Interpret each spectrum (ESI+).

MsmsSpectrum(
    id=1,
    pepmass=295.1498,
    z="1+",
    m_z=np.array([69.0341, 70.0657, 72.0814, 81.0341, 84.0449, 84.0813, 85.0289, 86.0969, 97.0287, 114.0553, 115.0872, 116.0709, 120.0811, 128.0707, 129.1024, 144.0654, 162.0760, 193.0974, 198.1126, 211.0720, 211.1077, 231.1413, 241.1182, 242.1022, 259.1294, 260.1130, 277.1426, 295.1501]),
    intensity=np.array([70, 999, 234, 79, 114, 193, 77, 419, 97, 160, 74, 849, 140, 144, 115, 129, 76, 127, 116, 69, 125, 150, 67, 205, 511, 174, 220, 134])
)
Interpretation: Likely formula C11H22N2O7 ([M+H]+, ion C11H23N2O7+). This scan alone may not settle the call. Confidence 0.87. Observed at 0.3 min.
Fragment ions: m/z 69.0341 C4H5O+; m/z 70.0657 C4H8N+; m/z 72.0814 C4H10N+; m/z 81.0341 C5H5O+; m/z 84.0449 C4H6NO+; m/z 84.0813 C5H10N+; m/z 85.0289 C4H5O2+; m/z 86.0969 C5H12N+; m/z 97.0287 C5H5O2+; m/z 114.0553 C5H8NO2+; m/z 115.0872 C5H11N2O+; m/z 116.0709 C5H10NO2+; m/z 120.0811 C8H10N+; m/z 128.0707 C6H10NO2+; m/z 129.1024 C6H13N2O+; m/z 144.0654 C6H10NO3+; m/z 162.0760 C6H12NO4+; m/z 193.0974 C10H13N2O2+; m/z 198.1126 C10H16NO3+ (loss of CH7NO4); m/z 211.0720 C9H11N2O4+ (loss of C2H12O3); m/z 211.1077 C10H15N2O3+ (loss of CH8O4); m/z 241.1182 C11H17N2O4+ (loss of 3 H2O); m/z 242.1022 C11H16NO5+ (loss of 2 H2O + NH3); m/z 259.1294 C11H19N2O5+ (loss of 2 H2O); m/z 260.1130 C11H18NO6+ (loss of H2O + NH3); m/z 295.1501 precursor
Candidates for C11H22N2O7 [M+H]+, with the chance of each: NC(CCCNCC(=O)C(O)C(O)C(O)CO)C(=O)O (in silico), p=9%; NCCCC(NCC(=O)C(O)C(O)C(O)CO)C(=O)O, p=5%; something else, p=86%

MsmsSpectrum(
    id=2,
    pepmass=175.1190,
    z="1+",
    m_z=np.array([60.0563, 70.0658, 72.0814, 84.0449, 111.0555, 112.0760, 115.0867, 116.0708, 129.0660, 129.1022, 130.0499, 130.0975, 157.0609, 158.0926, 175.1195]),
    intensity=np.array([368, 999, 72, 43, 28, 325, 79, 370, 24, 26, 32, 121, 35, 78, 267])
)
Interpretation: Likely Arginine, NC(N)=NCCCC(N)C(=O)O (C6H14N4O2, [M+H]+). Class: Carboxylic acids and derivatives. Confidence 0.88. Observed at 0.3 min.
Fragment ions: m/z 70.0658 C4H8N+; m/z 72.0814 C4H10N+; m/z 84.0449 C4H6NO+ (loss of C2H9N3O); m/z 115.0867 C5H11N2O+ (loss of CH4N2O); m/z 116.0708 C5H10NO2+ (piece *CCCC(N)C(=O)O); m/z 130.0975 C5H12N3O+ (loss of CH3NO); m/z 158.0926 C6H12N3O2+ (loss of NH3); m/z 175.1195 precursor
Candidates for C6H14N4O2 [M+H]+, with the chance of each: Arginine, NC(N)=NCCCC(N)C(=O)O, p=88%; something else, p=12%

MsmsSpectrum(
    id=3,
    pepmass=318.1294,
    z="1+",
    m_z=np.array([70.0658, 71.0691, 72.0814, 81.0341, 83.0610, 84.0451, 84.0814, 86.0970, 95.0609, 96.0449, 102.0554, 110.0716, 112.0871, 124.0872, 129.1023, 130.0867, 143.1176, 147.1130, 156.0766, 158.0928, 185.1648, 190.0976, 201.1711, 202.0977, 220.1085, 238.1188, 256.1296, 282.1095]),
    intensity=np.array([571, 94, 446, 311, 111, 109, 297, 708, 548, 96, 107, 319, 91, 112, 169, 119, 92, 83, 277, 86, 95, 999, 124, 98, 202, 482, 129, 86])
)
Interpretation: Likely formula C12H19N3O7 ([M+H]+, ion C12H20N3O7+). Confidence 0.87. Observed at 0.3 min.
Fragment ions: m/z 70.0658 C4H8N+; m/z 72.0814 C4H10N+; m/z 81.0341 C5H5O+; m/z 83.0610 C4H7N2+; m/z 84.0451 C4H6NO+; m/z 84.0814 C5H10N+; m/z 86.0970 C5H12N+; m/z 95.0609 C5H7N2+; m/z 96.0449 C5H6NO+; m/z 102.0554 C4H8NO2+; m/z 110.0716 C5H8N3+; m/z 112.0871 C5H10N3+; m/z 124.0872 C6H10N3+; m/z 129.1023 C6H13N2O+; m/z 130.0867 C6H12NO2+; m/z 143.1176 C7H15N2O+; m/z 147.1130 C6H15N2O2+; m/z 156.0766 C6H10N3O2+; m/z 158.0928 C6H12N3O2+; m/z 190.0976 C10H12N3O+; m/z 202.0977 C11H12N3O+; m/z 220.1085 C11H14N3O2+ (loss of CH6O5); m/z 238.1188 C11H16N3O3+ (loss of CH4O4); m/z 256.1296 C11H18N3O4+ (loss of CH2O3); m/z 282.1095 C12H16N3O5+ (loss of 2 H2O)
Candidates for C12H19N3O7 [M+H]+, with the chance of each: <small>D</small>-Fructose-<small>L</small>-histidine, O=C(O)C(Cc1cnc[nH]1)NCC(=O)C(O)C(O)C(O)CO, p=15%; N-(1-Deoxy-1-fructosyl)histidine, O=C(O)C(Cc1c[nH]cn1)NCC1(O)OC(CO)C(O)C1O, p=6%; NC(Cc1cnc[nH]1)C(=O)C(=O)C(O)C(O)C(O)C(O)CO, p=3%; something else, p=76%

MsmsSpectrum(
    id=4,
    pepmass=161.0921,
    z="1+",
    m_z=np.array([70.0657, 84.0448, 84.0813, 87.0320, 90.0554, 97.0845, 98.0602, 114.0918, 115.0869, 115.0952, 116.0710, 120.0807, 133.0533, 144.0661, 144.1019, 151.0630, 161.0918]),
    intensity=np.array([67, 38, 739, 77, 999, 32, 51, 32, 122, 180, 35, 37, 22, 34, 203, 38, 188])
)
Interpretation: [M+H]+ of C6H12N2O3; a weak lead is alanyl-L-alanine, CC(N)C(=O)NC(C)C(=O)O or something close to it. Class: Carboxylic acids and derivatives. Confidence 0.60. Observed at 0.3 min.
Fragment ions: m/z 70.0657 C4H8N+ (loss of C2H5NO3); m/z 84.0813 C5H10N+ (loss of CH3NO3); m/z 90.0554 C3H8NO2+ (loss of C3H5NO); m/z 98.0602 C5H8NO+ (loss of CH5NO2); m/z 115.0869 C5H11N2O+ (loss of CH2O2); m/z 161.0918 precursor
Candidates for C6H12N2O3 [M+H]+, with the chance of each: alanyl-L-alanine, CC(N)C(=O)NC(C)C(=O)O, p=60%; beta-Ala-Ala, CC(NC(=O)CCN)C(=O)O, p=6%; something else, p=34%

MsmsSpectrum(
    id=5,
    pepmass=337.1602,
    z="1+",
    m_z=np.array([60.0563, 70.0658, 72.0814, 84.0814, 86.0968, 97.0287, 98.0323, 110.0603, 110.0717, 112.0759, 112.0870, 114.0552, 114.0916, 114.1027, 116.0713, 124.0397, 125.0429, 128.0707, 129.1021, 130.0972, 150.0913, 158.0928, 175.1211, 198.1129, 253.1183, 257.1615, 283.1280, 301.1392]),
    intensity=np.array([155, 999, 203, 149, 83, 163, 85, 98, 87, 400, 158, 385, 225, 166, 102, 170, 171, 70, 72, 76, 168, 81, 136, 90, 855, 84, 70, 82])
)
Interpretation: Likely formula C13H24N2O8 ([M+H]+, ion C13H25N2O8+). Confidence 0.87. Observed at 0.4 min.
Fragment ions: m/z 70.0658 C4H8N+; m/z 72.0814 C4H10N+; m/z 84.0814 C5H10N+; m/z 86.0968 C5H12N+; m/z 97.0287 C5H5O2+; m/z 110.0603 C6H8NO+; m/z 112.0759 C6H10NO+; m/z 114.0552 C5H8NO2+; m/z 114.0916 C6H12NO+; m/z 116.0713 C5H10NO2+; m/z 124.0397 C6H6NO2+; m/z 128.0707 C6H10NO2+; m/z 129.1021 C6H13N2O+; m/z 150.0913 C9H12NO+; m/z 198.1129 C10H16NO3+; m/z 253.1183 C12H17N2O4+ (loss of CH8O4); m/z 301.1392 C13H21N2O6+ (loss of 2 H2O)
Candidates for C13H24N2O8 [M+H]+, with the chance of each: CC(=O)NC(CCCNCC(=O)C(O)C(O)C(O)CO)C(=O)O (in silico), p=17%; something else, p=83%

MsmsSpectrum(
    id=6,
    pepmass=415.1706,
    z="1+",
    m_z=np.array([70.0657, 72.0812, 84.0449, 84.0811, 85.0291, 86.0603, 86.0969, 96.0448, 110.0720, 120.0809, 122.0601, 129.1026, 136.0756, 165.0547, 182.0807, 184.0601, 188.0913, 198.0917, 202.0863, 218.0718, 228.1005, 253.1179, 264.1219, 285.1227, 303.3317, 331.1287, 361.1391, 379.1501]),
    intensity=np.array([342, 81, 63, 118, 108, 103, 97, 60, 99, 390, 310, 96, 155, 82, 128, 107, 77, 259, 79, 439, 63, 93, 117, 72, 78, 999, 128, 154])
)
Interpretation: Precursor loses 2 H2O to 379.1501, 3 H2O to 361.1391. Fragments with one fitting formula: 136.0756 C8H10NO+, 129.1026 C6H13N2O+, 122.0601 C7H8NO+, 120.0809 C8H10N+, 96.0448 C5H6NO+, 86.0969 C5H12N+, 86.0603 C4H8NO+, 85.0291 C4H5O2+, 84.0811 C5H10N+, 84.0449 C4H6NO+, 72.0812 C4H10N+, 70.0657 C4H8N+. Observed at 0.4 min.

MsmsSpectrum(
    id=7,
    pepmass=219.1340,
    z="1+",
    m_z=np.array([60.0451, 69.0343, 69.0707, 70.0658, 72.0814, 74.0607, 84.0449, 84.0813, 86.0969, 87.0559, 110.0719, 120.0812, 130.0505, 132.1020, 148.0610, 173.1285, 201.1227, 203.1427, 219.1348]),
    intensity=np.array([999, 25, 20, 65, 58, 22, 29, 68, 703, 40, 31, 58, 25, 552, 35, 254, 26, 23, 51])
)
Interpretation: Likely formula C9H18N2O4 ([M+H]+, ion C9H19N2O4+). Confidence 0.99. Observed at 0.4 min.
Fragment ions: m/z 60.0451 C2H6NO+; m/z 70.0658 C4H8N+; m/z 72.0814 C4H10N+; m/z 84.0813 C5H10N+; m/z 86.0969 C5H12N+; m/z 120.0812 C8H10N+ (loss of CH9NO4); m/z 132.1020 C6H14NO2+ (loss of C3H5NO2); m/z 173.1285 C8H17N2O2+ (loss of CH2O2); m/z 219.1348 precursor
Candidates for C9H18N2O4 [M+H]+, with the chance of each: Serylleucine, CC(C)CC(NC(=O)C(N)CO)C(=O)O, p=30%; Ser-Ile, CCC(C)C(NC(=O)C(N)CO)C(=O)O, p=13%; something else, p=57%

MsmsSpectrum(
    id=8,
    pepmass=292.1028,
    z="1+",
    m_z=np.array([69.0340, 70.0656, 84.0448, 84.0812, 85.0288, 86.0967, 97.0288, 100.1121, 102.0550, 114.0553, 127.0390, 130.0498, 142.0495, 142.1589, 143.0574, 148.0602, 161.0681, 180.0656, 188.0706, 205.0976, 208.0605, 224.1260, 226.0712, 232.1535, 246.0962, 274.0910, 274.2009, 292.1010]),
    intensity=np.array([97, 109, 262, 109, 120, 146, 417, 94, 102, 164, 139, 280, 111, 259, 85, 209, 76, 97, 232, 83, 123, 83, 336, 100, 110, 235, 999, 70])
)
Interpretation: Ion formula C11H18NO8+; adduct and structure open. Confidence 0.96. Observed at 0.6 min.
Fragment ions: m/z 69.0340 C4H5O+; m/z 70.0656 C4H8N+; m/z 84.0448 C4H6NO+; m/z 84.0812 C5H10N+; m/z 85.0288 C4H5O2+; m/z 86.0967 C5H12N+; m/z 97.0288 C5H5O2+; m/z 100.1121 C6H14N+; m/z 102.0550 C4H8NO2+; m/z 114.0553 C5H8NO2+; m/z 127.0390 C6H7O3+; m/z 130.0498 C5H8NO3+; m/z 142.0495 C6H8NO3+; m/z 148.0602 C5H10NO4+; m/z 180.0656 C9H10NO3+; m/z 208.0605 C10H10NO4+ (loss of CH8O4); m/z 226.0712 C10H12NO5+ (loss of CH6O3); m/z 292.1010 precursor

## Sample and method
Organisms in the study include: Botrytis cinerea, Bacillus subtilis
MS platform: Q Exactive HF
Method: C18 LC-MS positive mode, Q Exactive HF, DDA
Data set: Botrytis-Bacillus - Interaction
